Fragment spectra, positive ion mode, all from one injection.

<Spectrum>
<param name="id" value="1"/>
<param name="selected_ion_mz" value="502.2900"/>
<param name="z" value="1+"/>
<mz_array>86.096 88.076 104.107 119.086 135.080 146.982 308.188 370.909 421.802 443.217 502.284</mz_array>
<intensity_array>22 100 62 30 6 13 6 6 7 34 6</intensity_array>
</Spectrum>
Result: Tentatively the lipid LPC 15:1 (C23H46NO7P, [M+Na]+). Another ion of the same compound would help confirm this. It comes off at 332 s.
Annotated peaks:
- 86.096: C5H12N+
- 88.076: C4H10NO+
- 104.107: C5H14NO+
- 119.086: C9H11+
- 135.080: C9H11O+
- 146.982: C2H5NaO4P+
- 443.217: C20H37NaO7P+

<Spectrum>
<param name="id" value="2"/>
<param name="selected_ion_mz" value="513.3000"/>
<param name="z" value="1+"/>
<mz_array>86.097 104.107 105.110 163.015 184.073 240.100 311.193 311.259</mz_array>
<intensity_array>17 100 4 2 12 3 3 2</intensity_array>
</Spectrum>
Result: By mass alone: 104.107 C5H14NO+, 86.097 C5H12N+. Often a marker: 104.107 (choline); isomers are possible. It comes off at 346 s.

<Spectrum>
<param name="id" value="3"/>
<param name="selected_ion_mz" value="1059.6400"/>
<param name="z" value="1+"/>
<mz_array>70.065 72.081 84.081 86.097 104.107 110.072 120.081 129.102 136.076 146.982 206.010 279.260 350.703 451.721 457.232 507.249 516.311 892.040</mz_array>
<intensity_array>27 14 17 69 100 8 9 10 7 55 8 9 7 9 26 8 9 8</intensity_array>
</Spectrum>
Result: Tentatively the lipid LPC 19:4 (C27H48NO7P, [2M+H]+). Another ion of the same compound would help confirm this. It comes off at 355 s.
Annotated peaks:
- 70.065: C4H8N+
- 72.081: C4H10N+
- 84.081: C5H10N+
- 86.097: C5H12N+
- 104.107: C5H14NO+
- 120.081: C8H10N+
- 129.102: C6H13N2O+
- 136.076: C8H10NO+
- 516.311: C33H42NO4+

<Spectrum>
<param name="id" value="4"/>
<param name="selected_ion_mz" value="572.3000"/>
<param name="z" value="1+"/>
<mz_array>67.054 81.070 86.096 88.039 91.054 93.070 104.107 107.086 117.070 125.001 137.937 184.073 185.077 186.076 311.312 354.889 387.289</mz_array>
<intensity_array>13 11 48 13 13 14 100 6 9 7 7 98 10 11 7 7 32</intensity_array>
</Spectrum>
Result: Tentatively the lipid LPS 22:5 (C28H46NO9P, [M+H]+). It comes off at 358 s.
Annotated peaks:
- 67.054: C5H7+
- 81.070: C6H9+
- 86.096: C5H12N+
- 88.039: C3H6NO2+
- 91.054: C7H7+
- 93.070: C7H9+
- 104.107: C5H14NO+
- 107.086: C8H11+
- 117.070: C9H9+
- 184.073: C5H15NO4P+
- 387.289: C25H39O3+

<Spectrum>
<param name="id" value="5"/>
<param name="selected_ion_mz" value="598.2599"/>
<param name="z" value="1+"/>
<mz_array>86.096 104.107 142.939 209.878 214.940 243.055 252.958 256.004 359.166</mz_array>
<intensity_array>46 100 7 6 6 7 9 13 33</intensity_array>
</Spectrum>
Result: By mass alone: 104.107 C5H14NO+, 86.096 C5H12N+. Often a marker: 104.107 (choline), 86.096 (leucine or isoleucine immonium); isomers are possible. Candidate ion formulas, none certain: C27H40N3O12+ (81% of fragment height). It comes off at 358 s.

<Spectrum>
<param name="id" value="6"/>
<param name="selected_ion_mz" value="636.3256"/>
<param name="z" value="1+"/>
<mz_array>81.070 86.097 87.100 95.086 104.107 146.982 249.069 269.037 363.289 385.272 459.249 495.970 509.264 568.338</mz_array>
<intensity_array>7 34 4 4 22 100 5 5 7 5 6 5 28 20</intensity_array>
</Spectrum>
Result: By mass alone: 104.107 C5H14NO+, 86.097 C5H12N+, 81.070 C6H9+. Often a marker: 104.107 (choline), 86.097 (leucine or isoleucine immonium); isomers are possible. It comes off at 366 s.

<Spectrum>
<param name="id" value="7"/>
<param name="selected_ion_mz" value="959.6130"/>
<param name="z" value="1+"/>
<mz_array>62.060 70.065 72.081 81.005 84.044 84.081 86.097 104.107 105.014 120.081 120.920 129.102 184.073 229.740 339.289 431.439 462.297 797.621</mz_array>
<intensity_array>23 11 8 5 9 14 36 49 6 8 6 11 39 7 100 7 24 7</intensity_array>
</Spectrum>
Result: Ion formula C46H93N2O14P2+; adduct and structure open. This scan alone may not settle the call. It comes off at 379 s.
Annotated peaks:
- 62.060: C2H8NO+
- 70.065: C4H8N+
- 72.081: C4H10N+
- 84.044: C4H6NO+
- 84.081: C5H10N+
- 86.097: C5H12N+
- 104.107: C5H14NO+
- 120.081: C8H10N+
- 129.102: C6H13N2O+
- 184.073: C5H15NO4P+
- 339.289: C21H39O3+
- 462.297: C23H45NO6P+
- 797.621: C43H91O8P2+

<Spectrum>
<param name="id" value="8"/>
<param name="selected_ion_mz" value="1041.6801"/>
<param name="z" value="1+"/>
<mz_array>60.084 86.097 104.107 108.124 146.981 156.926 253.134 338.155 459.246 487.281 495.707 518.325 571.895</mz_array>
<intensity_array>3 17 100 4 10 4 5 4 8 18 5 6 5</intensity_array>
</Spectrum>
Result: By mass alone: 104.107 C5H14NO+, 86.097 C5H12N+. Often a marker: 104.107 (choline), 86.097 (leucine or isoleucine immonium); isomers are possible. It comes off at 407 s.

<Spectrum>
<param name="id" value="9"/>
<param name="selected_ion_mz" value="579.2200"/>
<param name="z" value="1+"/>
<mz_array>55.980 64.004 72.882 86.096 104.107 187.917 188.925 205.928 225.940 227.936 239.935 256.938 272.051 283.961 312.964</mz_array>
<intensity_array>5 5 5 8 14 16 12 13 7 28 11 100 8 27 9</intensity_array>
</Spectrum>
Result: By mass alone: 104.107 C5H14NO+, 86.096 C5H12N+. It comes off at 409 s.

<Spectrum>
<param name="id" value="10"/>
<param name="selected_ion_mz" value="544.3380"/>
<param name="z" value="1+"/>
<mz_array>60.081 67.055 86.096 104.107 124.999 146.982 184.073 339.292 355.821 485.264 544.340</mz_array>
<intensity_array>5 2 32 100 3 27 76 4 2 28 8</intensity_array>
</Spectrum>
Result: Tentatively the lipid LPC 20:4 (C28H50NO7P, [M+H]+). It comes off at 457 s.
Annotated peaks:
- 60.081: C3H10N+
- 86.096: C5H12N+
- 104.107: C5H14NO+
- 184.073: C5H15NO4P+
- 544.340: C28H51NO7P+ (precursor)

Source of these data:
Species: Mus musculus
Acquired on: Q Exactive
Study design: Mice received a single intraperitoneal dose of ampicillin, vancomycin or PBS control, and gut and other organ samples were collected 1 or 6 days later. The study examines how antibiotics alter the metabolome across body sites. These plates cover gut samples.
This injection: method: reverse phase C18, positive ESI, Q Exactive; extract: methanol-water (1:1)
Dataset: ABX 3D Mouse Plates 1-16
Accession: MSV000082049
